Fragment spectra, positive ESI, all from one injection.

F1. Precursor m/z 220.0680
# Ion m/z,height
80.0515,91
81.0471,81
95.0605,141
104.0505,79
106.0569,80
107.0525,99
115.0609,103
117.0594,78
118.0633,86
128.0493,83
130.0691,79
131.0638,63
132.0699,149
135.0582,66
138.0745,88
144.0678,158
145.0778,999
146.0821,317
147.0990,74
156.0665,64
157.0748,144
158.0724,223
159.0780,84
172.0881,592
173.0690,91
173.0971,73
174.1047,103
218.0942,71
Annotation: Small ions: 95.0605 C5H7N2+. Formula: undetermined. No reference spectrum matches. Eluted at 0.3 min.

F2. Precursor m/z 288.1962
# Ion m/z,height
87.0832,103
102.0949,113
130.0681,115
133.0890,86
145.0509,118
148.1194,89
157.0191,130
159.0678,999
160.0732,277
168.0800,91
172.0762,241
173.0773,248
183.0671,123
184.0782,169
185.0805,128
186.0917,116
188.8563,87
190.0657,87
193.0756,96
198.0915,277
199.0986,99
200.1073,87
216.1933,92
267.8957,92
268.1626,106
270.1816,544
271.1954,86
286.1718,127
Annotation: Ion formula C18H26NO2+; adduct and structure open. Eluted at 5.3 min.

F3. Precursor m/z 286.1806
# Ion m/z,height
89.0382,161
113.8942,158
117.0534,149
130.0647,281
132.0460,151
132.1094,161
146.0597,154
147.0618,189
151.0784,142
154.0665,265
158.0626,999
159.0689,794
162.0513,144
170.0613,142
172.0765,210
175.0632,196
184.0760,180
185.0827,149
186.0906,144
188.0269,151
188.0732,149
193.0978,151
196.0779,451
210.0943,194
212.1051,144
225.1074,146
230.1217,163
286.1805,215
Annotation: Ion formula C18H24NO2+; adduct and structure open. Some main peaks are unassigned, so the spectrum may be mixed. Eluted at 5.8 min.

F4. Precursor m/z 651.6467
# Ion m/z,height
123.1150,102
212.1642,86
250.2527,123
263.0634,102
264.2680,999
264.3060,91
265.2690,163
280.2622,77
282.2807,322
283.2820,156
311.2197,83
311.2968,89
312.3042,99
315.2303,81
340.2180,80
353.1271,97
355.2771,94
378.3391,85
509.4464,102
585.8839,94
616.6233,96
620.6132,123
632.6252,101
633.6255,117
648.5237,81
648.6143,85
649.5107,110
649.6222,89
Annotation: Tentatively the lipid Cer 42:1;O2 (C42H83NO3, [M+H]+). What was isolated is the M+1 isotope of that ion. Eluted at 9.4 min.

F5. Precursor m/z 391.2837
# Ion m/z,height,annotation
121.0262,169,
130.1584,81,
137.1346,57,
143.0944,116,
149.0238,999,C8H5O3+
150.0267,161,
151.0245,73,
163.1302,102,
166.0629,79,
184.0735,62,
195.0749,45,
207.1731,65,C14H23O+
218.1823,76,
259.2437,51,C19H31+
262.8698,118,
264.2769,90,
268.9834,101,
283.2550,54,
311.2932,47,
339.2981,59,
343.2015,64,
352.3989,51,
371.3192,95,
389.2479,161,
Annotation: C24H39O4+; most likely C24H38O4 as [M+H]+. No structure assigned. Eluted at 9.8 min.

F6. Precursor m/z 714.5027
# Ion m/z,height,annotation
87.0458,174,
117.0952,60,
145.0821,52,
157.1246,60,
171.1061,60,
175.1286,80,
183.9954,51,
184.0740,181,
189.0749,49,
189.1325,61,
203.1276,168,C10H19O4+
211.0913,51,
214.1464,61,
221.1374,52,
229.1382,56,
232.9557,50,
233.1758,80,C12H25O4+
261.1692,56,C13H25O5+
282.2831,91,
291.2159,49,C15H31O5+
319.2122,94,
417.2385,82,
447.0467,51,
447.8330,61,
457.2672,62,C22H43NaO6P+
575.4963,226,
577.5161,999,C35H70NaO4+
578.5288,75,C33H73NO4P+
Annotation: Probably PE 32:0, C37H74NO8P, as [M+Na]+. Another ion of the same compound would help confirm this. Eluted at 10.0 min.

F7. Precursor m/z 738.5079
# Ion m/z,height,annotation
120.0924,140,
120.9719,138,
131.0332,150,C5H7O4+
147.9382,130,
157.1064,135,
161.0804,150,C7H13O4+
164.0099,999,
175.1314,145,C9H19O3+
184.0735,442,
203.1325,154,
216.9219,154,
253.2018,152,
415.2173,135,
417.8097,133,
537.3817,130,
577.5133,234,
578.5199,147,
597.5206,154,C38H70NaO3+
598.4758,152,
599.4927,299,
618.5025,191,
663.4410,169,C36H65NaO7P+
671.6019,166,
672.6532,157,
674.5952,130,
695.4529,138,
717.8122,135,
736.4795,135,
Annotation: Tentative composition C39H74NNaO8P+. A better scan would help confirm this. Eluted at 13.1 min.

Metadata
Source given for the study: Homo sapiens
Instrument: maXis
Preparation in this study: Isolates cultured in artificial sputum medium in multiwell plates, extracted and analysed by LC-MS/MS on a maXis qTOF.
Material: culture
Medium: artificial sputum medium
Project: CF Strains ASM Media
Repository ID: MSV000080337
